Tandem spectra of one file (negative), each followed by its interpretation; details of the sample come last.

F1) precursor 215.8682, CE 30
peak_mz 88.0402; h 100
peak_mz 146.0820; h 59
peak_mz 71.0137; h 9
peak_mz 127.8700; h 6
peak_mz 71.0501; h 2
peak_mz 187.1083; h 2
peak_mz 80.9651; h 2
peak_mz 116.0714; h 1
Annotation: Reads as inorganic or metal-containing ion. This scan alone may not settle the call. Estimated probability 0.78. Elutes at 2.2 min.

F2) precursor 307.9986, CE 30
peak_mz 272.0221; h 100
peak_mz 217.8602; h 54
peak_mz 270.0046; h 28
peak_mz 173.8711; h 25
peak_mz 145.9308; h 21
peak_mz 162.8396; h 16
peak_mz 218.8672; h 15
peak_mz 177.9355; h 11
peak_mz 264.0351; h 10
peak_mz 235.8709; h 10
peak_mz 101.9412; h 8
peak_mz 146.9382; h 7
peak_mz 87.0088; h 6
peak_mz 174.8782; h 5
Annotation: Reads as inorganic or metal-containing ion. Estimated probability 0.80. The spectrum may be mixed. Elutes at 2.2 min.

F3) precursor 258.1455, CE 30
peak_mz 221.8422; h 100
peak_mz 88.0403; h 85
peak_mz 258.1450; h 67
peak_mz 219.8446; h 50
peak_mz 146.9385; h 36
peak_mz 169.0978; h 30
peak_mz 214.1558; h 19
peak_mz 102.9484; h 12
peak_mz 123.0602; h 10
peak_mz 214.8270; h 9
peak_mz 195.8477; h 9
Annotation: Likely formula C11H21N3O4 ([M-H]-, ion C11H20N3O4-). The spectrum may be mixed. Elutes at 2.5 min.

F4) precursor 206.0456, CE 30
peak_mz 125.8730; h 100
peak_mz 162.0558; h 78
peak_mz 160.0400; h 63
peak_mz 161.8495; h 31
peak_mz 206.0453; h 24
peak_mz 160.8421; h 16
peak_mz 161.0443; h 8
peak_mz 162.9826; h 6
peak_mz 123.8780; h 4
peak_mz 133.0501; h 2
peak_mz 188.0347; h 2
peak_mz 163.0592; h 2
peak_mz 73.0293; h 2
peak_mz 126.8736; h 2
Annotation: Mass differences fit CO2 to 162.0558, CH2O2 to 160.0400. The spectrum may be mixed. Elutes at 2.7 min.

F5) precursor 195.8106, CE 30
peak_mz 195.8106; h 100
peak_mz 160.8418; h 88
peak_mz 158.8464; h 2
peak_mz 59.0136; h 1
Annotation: Reads as inorganic or metal-containing ion. This scan alone may not settle the call. Estimated probability 0.67. Elutes at 2.8 min.

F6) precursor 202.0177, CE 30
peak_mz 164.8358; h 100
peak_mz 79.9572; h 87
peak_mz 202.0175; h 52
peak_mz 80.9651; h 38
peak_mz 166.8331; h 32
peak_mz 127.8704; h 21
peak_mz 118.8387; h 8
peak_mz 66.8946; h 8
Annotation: Likely formula C7H9NO4S ([M-H]-, ion C7H8NO4S-). The spectrum may be mixed. Elutes at 2.8 min.

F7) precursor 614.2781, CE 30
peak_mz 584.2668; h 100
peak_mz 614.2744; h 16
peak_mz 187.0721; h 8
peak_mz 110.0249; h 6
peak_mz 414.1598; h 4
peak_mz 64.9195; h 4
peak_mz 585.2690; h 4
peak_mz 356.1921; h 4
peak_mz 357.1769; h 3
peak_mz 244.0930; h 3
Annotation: Mass differences fit CH2O to 584.2668. Elutes at 2.9 min.

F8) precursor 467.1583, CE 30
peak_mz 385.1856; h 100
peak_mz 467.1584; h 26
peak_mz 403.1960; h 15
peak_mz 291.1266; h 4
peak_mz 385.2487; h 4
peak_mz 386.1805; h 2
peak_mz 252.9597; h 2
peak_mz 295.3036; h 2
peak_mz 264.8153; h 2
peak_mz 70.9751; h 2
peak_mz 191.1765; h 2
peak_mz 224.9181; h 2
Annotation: Tentative formulas, best first: C19H31O11S- (score 0.56, explains 57%). If C19H31O11S-: fragments: 403.1960 C19H31O9-, 385.1856 C19H29O8-. Elutes at 3.0 min.

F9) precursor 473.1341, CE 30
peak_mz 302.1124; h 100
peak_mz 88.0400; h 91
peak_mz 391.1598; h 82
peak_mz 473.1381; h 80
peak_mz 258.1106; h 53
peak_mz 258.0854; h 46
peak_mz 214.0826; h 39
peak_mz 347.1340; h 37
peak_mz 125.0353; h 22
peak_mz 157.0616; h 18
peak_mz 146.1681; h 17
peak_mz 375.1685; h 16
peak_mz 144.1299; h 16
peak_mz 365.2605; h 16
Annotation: Tentative formulas, best first: C16H30N2O10PS- (score 0.15, explains 86%). Elutes at 3.0 min.

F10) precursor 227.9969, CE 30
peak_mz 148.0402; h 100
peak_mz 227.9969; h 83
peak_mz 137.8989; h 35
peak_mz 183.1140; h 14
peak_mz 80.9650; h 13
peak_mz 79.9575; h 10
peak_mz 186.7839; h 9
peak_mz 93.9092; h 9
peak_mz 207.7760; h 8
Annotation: Likely formula C8H7NO5S ([M-H]-, ion C8H6NO5S-). This scan alone may not settle the call. Estimated probability 0.92. Elutes at 3.0 min.
Structure candidates for C8H7NO5S [M-H]-, most likely first: (5-hydroxy-1H-indol-6-yl) hydrogen sulfate, O=S(=O)(O)Oc1cc2[nH]ccc2cc1O, p=0.12; 3-hydroxyindolin-2-one sulfate, O=S(=O)(O)OC1C(O)=Nc2ccccc21, p=0.09; 5,6-dihydroxyindole-1-sulfonic acid, O=S(=O)(O)n1ccc2cc(O)c(O)cc21, p=0.07; something else, p=0.72
Assigned peaks: 227.9969: C8H6NO5S- precursor; 148.0402: C8H6NO2- (SO3 lost); 80.9650: HO3S-

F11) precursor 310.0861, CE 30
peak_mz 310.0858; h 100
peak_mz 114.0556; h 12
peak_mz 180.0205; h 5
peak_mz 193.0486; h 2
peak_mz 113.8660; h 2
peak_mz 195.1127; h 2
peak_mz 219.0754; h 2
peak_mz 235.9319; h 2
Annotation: Tentatively NC(Cc1c[nH]c2ccccc12)C(=O)NCCS(=O)(=O)O (C13H17N3O4S, [M-H]-). This scan alone may not settle the call. Estimated probability 0.51. Elutes at 3.0 min.
Structure candidates for C13H17N3O4S [M-H]-, most likely first: NC(Cc1c[nH]c2ccccc12)C(=O)NCCS(=O)(=O)O, p=0.51; something else, p=0.49
Assigned peaks: 310.0858: C13H16N3O4S- precursor; 195.1127: C10H15N2O2-; 193.0486: C8H7N3O3-•; 114.0556: C5H8NO2-

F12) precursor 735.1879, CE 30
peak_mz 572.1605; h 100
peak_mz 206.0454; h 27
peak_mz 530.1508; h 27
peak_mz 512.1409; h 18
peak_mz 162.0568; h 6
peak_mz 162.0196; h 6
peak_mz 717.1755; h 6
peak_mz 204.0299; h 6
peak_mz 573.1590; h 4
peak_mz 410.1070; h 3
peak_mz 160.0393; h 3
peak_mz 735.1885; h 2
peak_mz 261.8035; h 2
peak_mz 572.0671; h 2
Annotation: Unassigned. Elutes at 3.0 min.

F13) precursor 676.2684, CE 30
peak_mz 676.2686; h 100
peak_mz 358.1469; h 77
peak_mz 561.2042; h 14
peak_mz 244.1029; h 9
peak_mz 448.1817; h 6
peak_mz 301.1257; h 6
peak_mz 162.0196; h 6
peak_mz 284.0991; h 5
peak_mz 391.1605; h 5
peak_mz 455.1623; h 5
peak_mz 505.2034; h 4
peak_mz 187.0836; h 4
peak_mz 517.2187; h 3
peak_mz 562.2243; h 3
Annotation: Tentative formulas, best first: C36H42N3O8S- (score 0.19, explains 93%). Elutes at 3.0 min.

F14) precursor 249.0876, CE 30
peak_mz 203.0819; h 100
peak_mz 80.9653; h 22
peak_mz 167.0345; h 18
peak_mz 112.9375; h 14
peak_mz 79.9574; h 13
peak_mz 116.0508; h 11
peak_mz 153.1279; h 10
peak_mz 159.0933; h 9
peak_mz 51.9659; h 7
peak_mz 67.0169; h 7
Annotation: Best ion formula, uncertain: C12H13N2O4-. This scan alone may not settle the call. Estimated probability 0.90. Elutes at 3.1 min.
Assigned peaks: 203.0819: C11H11N2O2- (CH2O2 lost); 167.0345: C8H7O4- (C4H6N2 lost); 159.0933: C10H11N2- (C2H2O4 lost); 116.0508: C8H6N-

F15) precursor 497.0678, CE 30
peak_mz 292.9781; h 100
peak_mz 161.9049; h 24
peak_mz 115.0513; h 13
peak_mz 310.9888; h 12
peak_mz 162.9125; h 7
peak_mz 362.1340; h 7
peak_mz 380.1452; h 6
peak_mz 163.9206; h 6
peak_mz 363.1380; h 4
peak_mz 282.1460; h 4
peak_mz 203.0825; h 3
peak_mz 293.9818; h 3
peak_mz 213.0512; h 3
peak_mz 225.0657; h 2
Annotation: Reads as inorganic or metal-containing ion. Estimated probability 0.80. Elutes at 3.1 min.

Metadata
Sample origin: Mus musculus
Mass spectrometer: Thermo Orbitrap Exploris 120
Sample: treatment: sodium fluoride (gavage); strain: C57BL/6J; material: ileal contents; time: 8 weeks; extract: 80% methanol-water; dose: 24 mg/kg
Study: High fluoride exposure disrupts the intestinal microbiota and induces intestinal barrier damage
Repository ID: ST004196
